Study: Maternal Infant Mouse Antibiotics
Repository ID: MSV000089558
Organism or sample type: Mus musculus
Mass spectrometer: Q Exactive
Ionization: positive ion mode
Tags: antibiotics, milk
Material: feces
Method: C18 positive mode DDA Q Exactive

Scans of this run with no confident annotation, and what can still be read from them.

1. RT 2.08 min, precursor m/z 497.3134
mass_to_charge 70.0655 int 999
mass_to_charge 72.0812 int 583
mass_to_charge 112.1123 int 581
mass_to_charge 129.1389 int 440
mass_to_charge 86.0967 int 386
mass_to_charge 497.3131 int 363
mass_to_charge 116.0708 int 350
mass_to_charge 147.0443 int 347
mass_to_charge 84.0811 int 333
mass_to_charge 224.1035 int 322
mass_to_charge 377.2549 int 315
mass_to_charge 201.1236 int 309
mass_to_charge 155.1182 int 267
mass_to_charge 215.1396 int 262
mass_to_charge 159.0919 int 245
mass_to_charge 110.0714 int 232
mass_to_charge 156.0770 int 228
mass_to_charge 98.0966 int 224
Ion C28H41N4O4+, likely [M+H]+ of C28H40N4O4; structure open. This scan alone may not settle the call. (p = 0.86).
Annotated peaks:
70.0655 = C4H8N+
72.0812 = C4H10N+
84.0811 = C5H10N+
86.0967 = C5H12N+
98.0966 = C6H12N+
110.0714 = C5H8N3+
112.1123 = C7H14N+
116.0708 = C5H10NO2+
129.1389 = C7H17N2+
147.0443 = C9H7O2+
155.1182 = C8H15N2O+
156.0770 = C6H10N3O2+
159.0919 = C10H11N2+
201.1236 = C9H17N2O3+
215.1396 = C10H19N2O3+
224.1035 = C10H14N3O3+
377.2549 = C20H33N4O3+ loss of C8H8O
497.3131 = precursor
Possible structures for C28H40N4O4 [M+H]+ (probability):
O=C1CC(c2ccc(O)cc2)NCCCNCCCCN(C(=O)CCc2ccc(O)cc2)CCCN1 (in silico), p=0.16
other, p=0.84

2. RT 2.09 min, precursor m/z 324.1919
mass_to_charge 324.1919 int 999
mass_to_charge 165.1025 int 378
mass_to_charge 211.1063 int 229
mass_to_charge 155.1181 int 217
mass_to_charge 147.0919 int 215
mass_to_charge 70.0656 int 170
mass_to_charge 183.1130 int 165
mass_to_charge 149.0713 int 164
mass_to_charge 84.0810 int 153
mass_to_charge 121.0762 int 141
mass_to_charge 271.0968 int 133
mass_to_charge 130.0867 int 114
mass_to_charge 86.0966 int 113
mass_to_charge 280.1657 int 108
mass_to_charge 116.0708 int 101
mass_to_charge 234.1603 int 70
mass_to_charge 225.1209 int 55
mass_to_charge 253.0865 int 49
Tentative composition C16H26N3O4+. This scan alone may not settle the call. (p = 0.69).
Annotated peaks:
70.0656 = C4H8N+
84.0810 = C5H10N+
86.0966 = C5H12N+
116.0708 = C5H10NO2+
121.0762 = C7H9N2+
130.0867 = C6H12NO2+ loss of C10H14N2O2
147.0919 = C9H11N2+ loss of C7H15NO4
149.0713 = C8H9N2O+ loss of C8H17NO3
155.1181 = C8H15N2O+ loss of C8H11NO3
165.1025 = C9H13N2O+ loss of C7H13NO3
183.1130 = C9H15N2O2+ loss of C7H11NO2
234.1603 = C13H20N3O+ loss of C3H6O3
280.1657 = C14H22N3O3+ loss of C2H4O
324.1919 = precursor

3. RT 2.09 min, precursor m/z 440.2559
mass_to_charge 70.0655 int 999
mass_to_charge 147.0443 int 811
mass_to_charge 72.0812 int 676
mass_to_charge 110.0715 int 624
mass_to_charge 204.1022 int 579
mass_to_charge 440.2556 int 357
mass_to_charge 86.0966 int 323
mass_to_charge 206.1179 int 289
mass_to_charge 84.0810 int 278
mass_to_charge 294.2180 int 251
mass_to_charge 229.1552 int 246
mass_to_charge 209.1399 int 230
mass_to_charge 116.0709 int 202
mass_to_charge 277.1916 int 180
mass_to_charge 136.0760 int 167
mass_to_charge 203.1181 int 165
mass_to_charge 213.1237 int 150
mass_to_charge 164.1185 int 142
Tentative composition C25H34N3O4+. (p = 0.59).
Annotated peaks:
70.0655 = C4H8N+
72.0812 = C4H10N+
84.0810 = C5H10N+
86.0966 = C5H12N+
110.0715 = C5H8N3+
116.0709 = C5H10NO2+
136.0760 = C8H10NO+
147.0443 = C9H7O2+
164.1185 = C9H14N3+
203.1181 = C12H15N2O+
204.1022 = C12H14NO2+
206.1179 = C12H16NO2+
213.1237 = C10H17N2O3+
229.1552 = C11H21N2O3+
277.1916 = C16H25N2O2+ loss of C9H9NO2
294.2180 = C16H28N3O2+ loss of C9H6O2
440.2556 = precursor
Possible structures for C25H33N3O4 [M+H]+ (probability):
O=C(C=Cc1ccc(O)cc1)NCCCCNCCCNC(=O)CCc1ccc(O)cc1 (in silico), p=0.09
NCCCCN(CCCNC(=O)CCc1ccc(O)cc1)C(=O)C=Cc1ccc(O)cc1 (in silico), p=0.03
other, p=0.88

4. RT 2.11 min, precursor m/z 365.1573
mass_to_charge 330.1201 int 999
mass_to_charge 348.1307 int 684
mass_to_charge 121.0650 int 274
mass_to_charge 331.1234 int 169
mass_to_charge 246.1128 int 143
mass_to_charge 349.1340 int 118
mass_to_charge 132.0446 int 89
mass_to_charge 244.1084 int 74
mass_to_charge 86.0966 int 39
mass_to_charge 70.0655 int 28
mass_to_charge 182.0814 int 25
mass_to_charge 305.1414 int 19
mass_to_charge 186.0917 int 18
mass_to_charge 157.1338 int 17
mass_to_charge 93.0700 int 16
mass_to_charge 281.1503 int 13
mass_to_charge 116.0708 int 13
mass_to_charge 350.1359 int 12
Tentative composition C15H21N6O5+. (p = 0.71).
Annotated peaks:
121.0650 = C8H9O+
132.0446 = C8H6NO+
244.1084 = C13H14N3O2+ loss of C2H7N3O3
330.1201 = C15H16N5O4+ loss of H2O + NH3
348.1307 = C15H18N5O5+ loss of NH3

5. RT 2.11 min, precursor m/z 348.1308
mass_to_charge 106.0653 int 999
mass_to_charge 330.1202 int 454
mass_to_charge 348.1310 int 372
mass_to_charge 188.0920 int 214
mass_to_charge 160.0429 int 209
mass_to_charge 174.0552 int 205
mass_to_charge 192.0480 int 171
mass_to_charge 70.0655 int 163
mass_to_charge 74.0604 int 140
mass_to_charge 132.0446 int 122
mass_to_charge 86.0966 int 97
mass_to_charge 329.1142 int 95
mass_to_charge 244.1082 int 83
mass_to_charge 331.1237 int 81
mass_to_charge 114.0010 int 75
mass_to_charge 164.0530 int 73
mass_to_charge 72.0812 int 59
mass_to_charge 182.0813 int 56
Mass differences fit H2O to 330.1202. Low-mass fragments fit 106.0653 C7H8N+, 86.0966 C5H12N+, 74.0604 C3H8NO+, 72.0812 C4H10N+, 70.0655 C4H8N+. Possible markers: 70.0655 (proline immonium). No confident formula. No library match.

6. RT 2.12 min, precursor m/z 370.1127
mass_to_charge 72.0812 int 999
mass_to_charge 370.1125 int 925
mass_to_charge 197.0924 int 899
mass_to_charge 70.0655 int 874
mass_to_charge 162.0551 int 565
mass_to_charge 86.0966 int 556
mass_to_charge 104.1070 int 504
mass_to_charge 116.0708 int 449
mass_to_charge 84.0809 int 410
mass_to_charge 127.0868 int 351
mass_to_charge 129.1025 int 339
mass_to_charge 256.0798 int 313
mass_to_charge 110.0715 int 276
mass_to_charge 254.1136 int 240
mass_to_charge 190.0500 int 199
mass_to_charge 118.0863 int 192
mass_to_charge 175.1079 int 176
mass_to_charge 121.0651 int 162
Tentative composition C15H17N5NaO5+. Another ion of the same compound would help confirm this. (p = 0.70).
Annotated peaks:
70.0655 = C4H8N+
72.0812 = C4H10N+
84.0809 = C5H10N+
86.0966 = C5H12N+
110.0715 = C5H8N3+
116.0708 = C5H10NO2+
118.0863 = C5H12NO2+
121.0651 = C8H9O+
127.0868 = C6H11N2O+
129.1025 = C6H13N2O+
162.0551 = C9H8NO2+
190.0500 = C10H8NO3+ loss of C5H9N4NaO2
197.0924 = C9H13N2O3+ loss of C6H4N3NaO2
254.1136 = C11H16N3O4+ loss of C4HN2NaO
256.0798 = C9H12N4O5+•
370.1125 = precursor

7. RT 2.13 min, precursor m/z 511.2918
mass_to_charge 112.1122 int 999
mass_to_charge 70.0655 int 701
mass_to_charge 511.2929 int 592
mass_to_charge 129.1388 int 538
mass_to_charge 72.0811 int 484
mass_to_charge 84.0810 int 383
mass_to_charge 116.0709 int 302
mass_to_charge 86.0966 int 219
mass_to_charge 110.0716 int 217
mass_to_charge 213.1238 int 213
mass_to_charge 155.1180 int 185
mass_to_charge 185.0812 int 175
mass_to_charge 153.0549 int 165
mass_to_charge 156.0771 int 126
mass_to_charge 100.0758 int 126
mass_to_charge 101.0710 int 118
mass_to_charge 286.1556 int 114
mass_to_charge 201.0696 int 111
Tentative composition C28H39N4O5+. Another ion of the same compound would help confirm this. (p = 0.84).
Annotated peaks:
70.0655 = C4H8N+
72.0811 = C4H10N+
84.0810 = C5H10N+
86.0966 = C5H12N+
100.0758 = C5H10NO+
101.0710 = C4H9N2O+
110.0716 = C5H8N3+
112.1122 = C7H14N+
116.0709 = C5H10NO2+
129.1388 = C7H17N2+
153.0549 = C8H9O3+
155.1180 = C8H15N2O+
156.0771 = C6H10N3O2+
185.0812 = C9H13O4+
201.0696 = C16H9+
213.1238 = C10H17N2O3+
286.1556 = C16H20N3O2+
511.2929 = precursor

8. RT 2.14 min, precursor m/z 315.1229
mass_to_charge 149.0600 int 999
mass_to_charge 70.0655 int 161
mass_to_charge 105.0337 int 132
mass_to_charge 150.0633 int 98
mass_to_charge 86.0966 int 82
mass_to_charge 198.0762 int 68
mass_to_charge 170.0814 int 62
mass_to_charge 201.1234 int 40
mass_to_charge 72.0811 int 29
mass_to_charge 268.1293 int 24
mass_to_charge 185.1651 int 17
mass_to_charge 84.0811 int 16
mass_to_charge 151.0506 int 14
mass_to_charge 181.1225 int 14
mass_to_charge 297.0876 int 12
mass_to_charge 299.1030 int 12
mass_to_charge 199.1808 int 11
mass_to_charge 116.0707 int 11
Low-mass fragments fit 170.0814 C8H12NO3+, 86.0966 C5H12N+, 70.0655 C4H8N+. Possible markers: 70.0655 (proline immonium). No confident formula. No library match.

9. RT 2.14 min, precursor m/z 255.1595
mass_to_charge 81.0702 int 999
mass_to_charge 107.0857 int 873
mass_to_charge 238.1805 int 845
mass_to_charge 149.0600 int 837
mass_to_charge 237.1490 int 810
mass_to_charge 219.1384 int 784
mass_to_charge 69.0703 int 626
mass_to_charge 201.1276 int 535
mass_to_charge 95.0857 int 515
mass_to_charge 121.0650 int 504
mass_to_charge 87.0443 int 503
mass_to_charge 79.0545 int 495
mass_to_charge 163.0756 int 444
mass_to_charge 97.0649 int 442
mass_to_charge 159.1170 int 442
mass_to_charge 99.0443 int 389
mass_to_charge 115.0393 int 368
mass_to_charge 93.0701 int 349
Mass differences fit H2O to 237.1490, 2 H2O to 219.1384, 3 H2O to 201.1276. Low-mass fragments fit 121.0650 C8H9O+, 115.0393 C5H7O3+, 107.0857 C8H11+, 99.0443 C5H7O2+, 97.0649 C6H9O+, 95.0857 C7H11+, 93.0701 C7H9+, 87.0443 C4H7O2+, 81.0702 C6H9+, 79.0545 C6H7+, 69.0703 C5H9+. No confident formula. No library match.

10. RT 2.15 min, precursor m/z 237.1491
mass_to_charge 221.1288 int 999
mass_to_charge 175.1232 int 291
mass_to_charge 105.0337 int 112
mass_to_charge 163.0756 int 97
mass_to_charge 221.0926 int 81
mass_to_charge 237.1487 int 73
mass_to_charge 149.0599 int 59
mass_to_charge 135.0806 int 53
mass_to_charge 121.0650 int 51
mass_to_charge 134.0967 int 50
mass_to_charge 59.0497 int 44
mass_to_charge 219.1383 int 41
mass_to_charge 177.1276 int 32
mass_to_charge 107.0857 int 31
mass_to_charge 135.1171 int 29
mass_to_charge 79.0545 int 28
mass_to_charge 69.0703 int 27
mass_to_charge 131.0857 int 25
Ion C14H21O3+, likely [M+H]+ of C14H20O3; structure open. Much of the strong signal is not assigned to this ion.

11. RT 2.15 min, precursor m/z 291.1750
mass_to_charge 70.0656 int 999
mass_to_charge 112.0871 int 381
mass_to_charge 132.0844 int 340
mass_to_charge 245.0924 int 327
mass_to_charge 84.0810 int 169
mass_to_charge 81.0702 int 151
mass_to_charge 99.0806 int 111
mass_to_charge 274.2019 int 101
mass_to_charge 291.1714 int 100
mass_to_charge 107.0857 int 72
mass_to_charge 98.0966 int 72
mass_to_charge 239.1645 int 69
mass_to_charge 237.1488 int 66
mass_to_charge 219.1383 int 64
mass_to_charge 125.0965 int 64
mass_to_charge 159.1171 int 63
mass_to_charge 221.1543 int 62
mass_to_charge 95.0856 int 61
Ion C13H27N2O3S+, likely [M+H]+ of C13H26N2O3S; structure open. This scan alone may not settle the call. (p = 0.84).
Annotated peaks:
70.0656 = C4H8N+
81.0702 = C6H9+
84.0810 = C5H10N+
95.0856 = C7H11+ loss of C6H16N2O3S
98.0966 = C6H12N+ loss of C7H15NO3S
99.0806 = C6H11O+ loss of C7H16N2O2S
107.0857 = C8H11+ loss of C5H16N2O3S
125.0965 = C8H13O+ loss of C5H14N2O2S
132.0844 = C6H14NS+ loss of C7H13NO3
159.1171 = C12H15+ loss of CH12N2O3S
291.1714 = precursor

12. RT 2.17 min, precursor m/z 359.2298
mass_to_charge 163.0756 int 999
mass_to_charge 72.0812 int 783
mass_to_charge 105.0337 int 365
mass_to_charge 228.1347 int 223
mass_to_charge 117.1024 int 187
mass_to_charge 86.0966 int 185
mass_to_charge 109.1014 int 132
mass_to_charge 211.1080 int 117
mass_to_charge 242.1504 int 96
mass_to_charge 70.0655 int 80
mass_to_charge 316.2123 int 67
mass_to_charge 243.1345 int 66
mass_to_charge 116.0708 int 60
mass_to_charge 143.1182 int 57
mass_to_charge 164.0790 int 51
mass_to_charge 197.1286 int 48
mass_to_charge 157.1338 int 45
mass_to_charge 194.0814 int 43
Ion C16H31N4O5+, likely [M+H]+ of C16H30N4O5; structure open. This scan alone may not settle the call. (p = 0.90).
Annotated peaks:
70.0655 = C4H8N+
72.0812 = C4H10N+
86.0966 = C5H12N+
105.0337 = C7H5O+
109.1014 = C8H13+
116.0708 = C5H10NO2+
117.1024 = C5H13N2O+
143.1182 = C7H15N2O+
157.1338 = C8H17N2O+
163.0756 = C10H11O2+ loss of C6H20N4O3
194.0814 = C10H12NO3+ loss of C6H19N3O2
197.1286 = C10H17N2O2+ loss of C6H14N2O3
211.1080 = C10H15N2O3+ loss of C6H16N2O2
228.1347 = C10H18N3O3+ loss of C6H13NO2
242.1504 = C11H20N3O3+ loss of C5H11NO2
243.1345 = C11H19N2O4+ loss of C5H12N2O

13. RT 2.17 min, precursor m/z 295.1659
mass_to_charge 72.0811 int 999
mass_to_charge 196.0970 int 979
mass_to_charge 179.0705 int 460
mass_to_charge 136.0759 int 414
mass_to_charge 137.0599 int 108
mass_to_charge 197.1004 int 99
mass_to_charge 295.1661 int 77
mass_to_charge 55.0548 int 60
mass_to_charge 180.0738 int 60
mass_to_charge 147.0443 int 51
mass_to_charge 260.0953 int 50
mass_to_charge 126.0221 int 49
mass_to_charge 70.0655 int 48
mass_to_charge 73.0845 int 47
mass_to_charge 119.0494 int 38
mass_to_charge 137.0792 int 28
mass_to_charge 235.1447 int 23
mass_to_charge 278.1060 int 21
Tentatively COC(=O)C(Cc1ccc(O)cc1)NC(=O)C(N)C(C)C or a related isomer (C15H22N2O4, [M+H]+). (p = 0.53).
Annotated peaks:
55.0548 = C4H7+
70.0655 = C4H8N+
72.0811 = C4H10N+
136.0759 = C8H10NO+ loss of C7H13NO3
137.0599 = C8H9O2+ loss of C7H14N2O2
147.0443 = C9H7O2+ loss of C6H16N2O2
179.0705 = C10H11O3+ loss of C5H12N2O
196.0970 = C10H14NO3+ loss of C5H9NO
295.1661 = precursor
Possible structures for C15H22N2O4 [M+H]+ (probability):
COC(=O)C(Cc1ccc(O)cc1)NC(=O)C(N)C(C)C, p=0.53
other, p=0.47

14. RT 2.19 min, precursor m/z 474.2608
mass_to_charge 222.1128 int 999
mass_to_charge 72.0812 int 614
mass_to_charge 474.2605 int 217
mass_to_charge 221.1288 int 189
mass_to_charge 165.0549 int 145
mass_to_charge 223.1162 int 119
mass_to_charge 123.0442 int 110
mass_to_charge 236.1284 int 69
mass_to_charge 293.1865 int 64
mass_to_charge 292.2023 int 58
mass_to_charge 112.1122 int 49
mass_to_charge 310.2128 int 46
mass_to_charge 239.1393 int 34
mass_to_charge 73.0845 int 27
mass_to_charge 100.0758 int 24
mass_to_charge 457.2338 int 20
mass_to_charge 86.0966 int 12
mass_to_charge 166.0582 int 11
[M+H]+ of C25H35N3O6, probably Di-dihydrocaffeoyl spermidine, O=C(CCc1ccc(O)c(O)c1)NCCCCNCCCNC(=O)CCc1ccc(O)c(O)c1. Class: Phenols. (p = 0.79).
Annotated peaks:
72.0812 = C4H10N+
112.1122 = C7H14N+
123.0442 = C7H7O2+ (*Cc1ccc(O)c(O)c1)
165.0549 = C9H9O3+ (*C(=O)CCc1ccc(O)c(O)c1)
221.1288 = C12H17N2O2+
222.1128 = C12H16NO3+ (*CCCNC(=O)CCc1ccc(O)c(O)c1)
236.1284 = C13H18NO3+ (*CCCCNC(=O)CCc1ccc(O)c(O)c1)
292.2023 = C16H26N3O2+ loss of C9H10O4
293.1865 = C16H25N2O3+ loss of C9H11NO3
310.2128 = C16H28N3O3+ loss of C9H8O3
474.2605 = precursor
Possible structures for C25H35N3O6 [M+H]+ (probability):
Di-dihydrocaffeoyl spermidine, O=C(CCc1ccc(O)c(O)c1)NCCCCNCCCNC(=O)CCc1ccc(O)c(O)c1, p=0.79
NCCCCN(CCCNC(=O)CCc1ccc(O)c(O)c1)C(=O)CCc1ccc(O)c(O)c1, p=0.06
NCCCNCCCCN(C(=O)CCc1ccc(O)c(O)c1)C(=O)CCc1ccc(O)c(O)c1, p=0.03
NCCCN(CCCCNC(=O)CCc1ccc(O)c(O)c1)C(=O)CCc1ccc(O)c(O)c1, p=0.03
other, p=0.09

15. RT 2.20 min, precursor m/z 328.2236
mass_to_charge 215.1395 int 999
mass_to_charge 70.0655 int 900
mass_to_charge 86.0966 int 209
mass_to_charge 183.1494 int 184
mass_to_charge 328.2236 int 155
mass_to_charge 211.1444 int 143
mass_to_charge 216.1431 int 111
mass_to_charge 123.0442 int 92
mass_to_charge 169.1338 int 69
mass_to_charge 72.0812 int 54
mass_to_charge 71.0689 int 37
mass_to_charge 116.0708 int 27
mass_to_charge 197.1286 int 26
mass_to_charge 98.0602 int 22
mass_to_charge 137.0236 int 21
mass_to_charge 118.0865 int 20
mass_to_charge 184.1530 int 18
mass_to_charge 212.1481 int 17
Tentatively CCC(C)C(NC(=O)C1CCCN1C(=O)C(N)C(C)C)C(=O)O or a related isomer (C16H29N3O4, [M+H]+). (p = 0.52).
Annotated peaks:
70.0655 = C4H8N+
72.0812 = C4H10N+
86.0966 = C5H12N+
123.0442 = C7H7O2+
169.1338 = C9H17N2O+ loss of C7H13NO3
183.1494 = C10H19N2O+ loss of C6H11NO3
211.1444 = C11H19N2O2+ loss of C5H11NO2
215.1395 = C10H19N2O3+ loss of C6H11NO
328.2236 = precursor
Possible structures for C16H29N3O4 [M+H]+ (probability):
Ile-Pro-Val, CCC(C)C(N)C(=O)N1CCCC1C(=O)NC(C(=O)O)C(C)C, p=0.28
Leu-Pro-Val, CC(C)CC(N)C(=O)N1CCCC1C(=O)NC(C(=O)O)C(C)C, p=0.10
CCC(C)C(NC(=O)C1CCCN1C(=O)C(N)C(C)C)C(=O)O, p=0.03
other, p=0.59

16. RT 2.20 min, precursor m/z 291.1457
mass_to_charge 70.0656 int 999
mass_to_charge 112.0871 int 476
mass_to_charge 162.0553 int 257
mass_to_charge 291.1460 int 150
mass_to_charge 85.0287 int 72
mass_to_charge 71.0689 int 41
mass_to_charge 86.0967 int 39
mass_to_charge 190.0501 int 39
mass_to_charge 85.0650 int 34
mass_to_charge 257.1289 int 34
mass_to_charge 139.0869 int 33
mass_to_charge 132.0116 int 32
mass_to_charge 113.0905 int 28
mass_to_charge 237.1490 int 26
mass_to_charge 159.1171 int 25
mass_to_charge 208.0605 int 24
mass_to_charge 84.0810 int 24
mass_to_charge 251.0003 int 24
Tentative composition C14H19N4O3+. The call may need more than this one scan. (p = 0.65).
Annotated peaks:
70.0656 = C4H8N+
85.0287 = C4H5O2+
112.0871 = C5H10N3+ loss of C9H9NO3
162.0553 = C9H8NO2+ loss of C5H11N3O
291.1460 = precursor
Possible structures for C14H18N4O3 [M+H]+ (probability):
N=C(N)NCC(O)CC(=O)NC(=O)C=Cc1ccccc1 (in silico), p=0.13
other, p=0.87

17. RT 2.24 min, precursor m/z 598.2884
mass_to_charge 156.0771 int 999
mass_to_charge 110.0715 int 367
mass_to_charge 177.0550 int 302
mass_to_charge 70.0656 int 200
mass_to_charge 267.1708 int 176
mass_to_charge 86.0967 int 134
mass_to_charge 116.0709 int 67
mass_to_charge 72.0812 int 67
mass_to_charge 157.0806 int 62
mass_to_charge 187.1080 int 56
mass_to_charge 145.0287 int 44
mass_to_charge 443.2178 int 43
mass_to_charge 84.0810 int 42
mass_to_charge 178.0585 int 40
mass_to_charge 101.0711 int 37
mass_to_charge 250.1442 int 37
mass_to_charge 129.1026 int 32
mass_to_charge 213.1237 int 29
Low-mass fragments fit 156.0771 C6H10N3O2+, 116.0709 C5H10NO2+, 110.0715 C5H8N3+, 86.0967 C5H12N+, 72.0812 C4H10N+, 70.0656 C4H8N+. Possible markers: 110.0715 (histidine immonium), 70.0656 (proline immonium). No confident formula. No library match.

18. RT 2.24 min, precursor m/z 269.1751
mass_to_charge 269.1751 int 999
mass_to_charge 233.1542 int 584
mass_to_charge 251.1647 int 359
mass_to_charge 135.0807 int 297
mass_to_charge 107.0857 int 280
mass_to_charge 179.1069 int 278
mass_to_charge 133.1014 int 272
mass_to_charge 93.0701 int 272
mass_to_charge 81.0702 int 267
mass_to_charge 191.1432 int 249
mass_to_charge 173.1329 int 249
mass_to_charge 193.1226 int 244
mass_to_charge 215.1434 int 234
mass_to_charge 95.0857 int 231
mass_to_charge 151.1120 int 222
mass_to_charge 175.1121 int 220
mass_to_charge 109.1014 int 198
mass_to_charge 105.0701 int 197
Mass differences fit H2O to 251.1647, 2 H2O to 233.1542, 3 H2O to 215.1434. Low-mass fragments fit 151.1120 C10H15O+, 135.0807 C9H11O+, 133.1014 C10H13+, 109.1014 C8H13+, 107.0857 C8H11+, 105.0701 C8H9+, 95.0857 C7H11+, 93.0701 C7H9+, 81.0702 C6H9+. No confident formula. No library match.

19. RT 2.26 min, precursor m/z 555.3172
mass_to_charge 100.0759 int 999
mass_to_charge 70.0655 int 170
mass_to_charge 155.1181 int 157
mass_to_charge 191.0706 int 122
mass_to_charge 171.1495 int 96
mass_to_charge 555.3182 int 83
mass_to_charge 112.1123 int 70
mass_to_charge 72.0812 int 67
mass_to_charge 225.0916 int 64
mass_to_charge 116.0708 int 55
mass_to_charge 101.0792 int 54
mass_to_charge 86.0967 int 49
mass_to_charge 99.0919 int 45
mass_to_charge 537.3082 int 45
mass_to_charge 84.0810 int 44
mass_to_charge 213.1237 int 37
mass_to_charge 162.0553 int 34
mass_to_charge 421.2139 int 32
Tentative composition C30H43N4O6+. This scan alone may not settle the call. (p = 0.59).
Annotated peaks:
70.0655 = C4H8N+
72.0812 = C4H10N+
84.0810 = C5H10N+
86.0967 = C5H12N+
99.0919 = C5H11N2+
100.0759 = C5H10NO+
112.1123 = C7H14N+
116.0708 = C5H10NO2+
155.1181 = C8H15N2O+
171.1495 = C9H19N2O+
191.0706 = C11H11O3+
225.0916 = C15H13O2+
537.3082 = C30H41N4O5+ loss of H2O
555.3182 = precursor

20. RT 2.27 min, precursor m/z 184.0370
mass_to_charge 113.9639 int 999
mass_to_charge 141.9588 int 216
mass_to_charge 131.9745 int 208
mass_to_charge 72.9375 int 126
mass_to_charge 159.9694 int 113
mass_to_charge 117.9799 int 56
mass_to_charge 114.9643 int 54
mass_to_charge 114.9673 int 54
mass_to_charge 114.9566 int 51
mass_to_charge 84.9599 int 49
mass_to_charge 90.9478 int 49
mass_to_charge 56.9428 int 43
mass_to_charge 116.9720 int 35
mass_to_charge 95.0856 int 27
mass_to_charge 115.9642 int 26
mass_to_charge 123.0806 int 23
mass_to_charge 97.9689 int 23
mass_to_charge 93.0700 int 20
Reads as inorganic or metal-containing ion. (p = 0.80)

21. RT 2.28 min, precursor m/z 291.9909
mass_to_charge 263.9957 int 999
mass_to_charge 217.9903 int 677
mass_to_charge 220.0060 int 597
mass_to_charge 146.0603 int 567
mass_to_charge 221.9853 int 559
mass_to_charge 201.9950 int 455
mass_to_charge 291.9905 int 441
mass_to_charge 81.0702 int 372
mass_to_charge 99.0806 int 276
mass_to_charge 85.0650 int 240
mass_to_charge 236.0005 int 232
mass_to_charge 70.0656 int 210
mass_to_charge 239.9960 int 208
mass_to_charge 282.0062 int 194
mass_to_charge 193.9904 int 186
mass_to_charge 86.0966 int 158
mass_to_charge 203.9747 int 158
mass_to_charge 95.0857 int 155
Reads as iron adduct ion (FeC11H10NO5+). (p = 0.69)

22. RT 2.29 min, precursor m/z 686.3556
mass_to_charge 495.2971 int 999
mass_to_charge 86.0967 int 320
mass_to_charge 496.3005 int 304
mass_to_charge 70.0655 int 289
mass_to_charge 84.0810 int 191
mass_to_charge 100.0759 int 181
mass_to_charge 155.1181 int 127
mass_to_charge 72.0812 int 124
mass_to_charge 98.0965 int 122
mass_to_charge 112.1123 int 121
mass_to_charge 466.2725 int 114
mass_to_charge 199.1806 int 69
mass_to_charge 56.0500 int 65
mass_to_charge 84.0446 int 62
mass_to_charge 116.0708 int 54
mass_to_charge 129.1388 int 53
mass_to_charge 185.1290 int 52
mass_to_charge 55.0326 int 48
Low-mass fragments fit 155.1181 C8H15N2O+, 129.1388 C7H17N2+, 116.0708 C5H10NO2+, 112.1123 C7H14N+, 100.0759 C5H10NO+, 98.0965 C6H12N+, 86.0967 C5H12N+, 84.0810 C5H10N+, 84.0446 C4H6NO+, 72.0812 C4H10N+, 70.0655 C4H8N+, 56.0500 C3H6N+. Possible markers: 86.0967 (leucine or isoleucine immonium), 84.0810 (lysine or pipecolate immonium), 70.0655 (proline immonium). No confident formula. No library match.

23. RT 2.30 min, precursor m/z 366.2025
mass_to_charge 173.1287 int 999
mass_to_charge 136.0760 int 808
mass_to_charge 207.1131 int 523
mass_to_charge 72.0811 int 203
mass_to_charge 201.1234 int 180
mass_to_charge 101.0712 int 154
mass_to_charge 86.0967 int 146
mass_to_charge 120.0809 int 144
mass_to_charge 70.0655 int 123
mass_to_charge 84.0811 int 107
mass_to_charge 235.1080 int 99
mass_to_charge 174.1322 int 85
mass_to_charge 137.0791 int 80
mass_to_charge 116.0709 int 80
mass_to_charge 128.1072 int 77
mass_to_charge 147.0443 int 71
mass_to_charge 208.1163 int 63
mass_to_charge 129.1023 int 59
Tentatively Thr-Val-Phe, CC(C)C(NC(=O)C(N)C(C)O)C(=O)NC(Cc1ccccc1)C(=O)O or a related isomer (C18H27N3O5, [M+H]+). (p = 0.58).
Annotated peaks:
70.0655 = C4H8N+
72.0811 = C4H10N+
84.0811 = C5H10N+
86.0967 = C5H12N+
101.0712 = C4H9N2O+
116.0709 = C5H10NO2+
120.0809 = C8H10N+
128.1072 = C7H14NO+
129.1023 = C6H13N2O+
136.0760 = C8H10NO+
147.0443 = C9H7O2+
173.1287 = C8H17N2O2+ loss of C10H11NO3
201.1234 = C9H17N2O3+ loss of C9H11NO2
207.1131 = C11H15N2O2+ loss of C7H13NO3
235.1080 = C12H15N2O3+ loss of C6H13NO2
Possible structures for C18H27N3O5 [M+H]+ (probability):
Thr-Val-Phe, CC(C)C(NC(=O)C(N)C(C)O)C(=O)NC(Cc1ccccc1)C(=O)O, p=0.58
Val-Thr-Phe, CC(C)C(N)C(=O)NC(C(=O)NC(Cc1ccccc1)C(=O)O)C(C)O, p=0.03
other, p=0.39

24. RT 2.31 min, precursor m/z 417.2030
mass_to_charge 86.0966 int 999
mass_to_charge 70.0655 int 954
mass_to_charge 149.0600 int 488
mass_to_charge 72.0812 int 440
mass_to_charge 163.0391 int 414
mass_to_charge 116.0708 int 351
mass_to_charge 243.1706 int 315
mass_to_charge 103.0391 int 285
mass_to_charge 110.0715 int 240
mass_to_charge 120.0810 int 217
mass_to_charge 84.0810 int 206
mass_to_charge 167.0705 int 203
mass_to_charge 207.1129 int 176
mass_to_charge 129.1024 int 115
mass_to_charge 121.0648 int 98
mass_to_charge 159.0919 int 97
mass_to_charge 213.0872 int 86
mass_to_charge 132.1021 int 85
Ion C22H29N2O6+, likely [M+H]+ of C22H28N2O6; structure open. This scan alone may not settle the call. (p = 0.88).
Annotated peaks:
70.0655 = C4H8N+
72.0812 = C4H10N+
84.0810 = C5H10N+
86.0966 = C5H12N+
103.0391 = C4H7O3+
116.0708 = C5H10NO2+
120.0810 = C8H10N+
121.0648 = C8H9O+
129.1024 = C6H13N2O+
132.1021 = C6H14NO2+
149.0600 = C9H9O2+
159.0919 = C10H11N2+
163.0391 = C9H7O3+
167.0705 = C9H11O3+
207.1129 = C11H15N2O2+
213.0872 = C9H13N2O4+
243.1706 = C12H23N2O3+ loss of C10H6O3
Possible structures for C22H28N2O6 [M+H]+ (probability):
O=C(CCc1ccc(O)c(O)c1)NCCCCNC(=O)CCc1ccc(O)c(O)c1 (in silico), p=0.16
O=C(CCc1ccc(O)cc1O)NCCCCNC(=O)CCc1ccc(O)cc1O, p=0.04
other, p=0.80

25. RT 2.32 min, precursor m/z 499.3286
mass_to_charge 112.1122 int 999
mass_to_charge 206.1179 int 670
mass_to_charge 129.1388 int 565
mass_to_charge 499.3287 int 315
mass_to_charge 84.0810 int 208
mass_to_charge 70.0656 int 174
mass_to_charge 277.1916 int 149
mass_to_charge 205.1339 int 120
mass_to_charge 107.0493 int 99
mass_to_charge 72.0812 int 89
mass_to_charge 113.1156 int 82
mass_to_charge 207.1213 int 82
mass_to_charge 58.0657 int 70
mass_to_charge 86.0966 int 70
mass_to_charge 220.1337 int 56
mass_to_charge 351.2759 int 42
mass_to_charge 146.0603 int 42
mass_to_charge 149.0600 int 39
Tentatively O=C(CCc1ccccc1O)NCCCNCCCCNCCCNC(=O)CCc1ccccc1O or a related isomer (C28H42N4O4, [M+H]+). (p = 0.51).
Annotated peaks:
58.0657 = C3H8N+
70.0656 = C4H8N+
72.0812 = C4H10N+
84.0810 = C5H10N+
86.0966 = C5H12N+
107.0493 = C7H7O+
112.1122 = C7H14N+
129.1388 = C7H17N2+
146.0603 = C9H8NO+
205.1339 = C12H17N2O+
206.1179 = C12H16NO2+
220.1337 = C13H18NO2+
277.1916 = C16H25N2O2+
351.2759 = C19H35N4O2+ loss of C9H8O2
499.3287 = precursor
Possible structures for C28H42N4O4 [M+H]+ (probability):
O=C(CCc1ccccc1O)NCCCNCCCCNCCCNC(=O)CCc1ccccc1O, p=0.17
NCCCNCCCCN(CCCNC(=O)CCc1ccc(O)cc1)C(=O)CCc1ccc(O)cc1 (in silico), p=0.07
O=C(CCc1ccc(O)cc1)NCCCNCCCCNCCCNC(=O)CCc1ccc(O)cc1, p=0.04
other, p=0.72
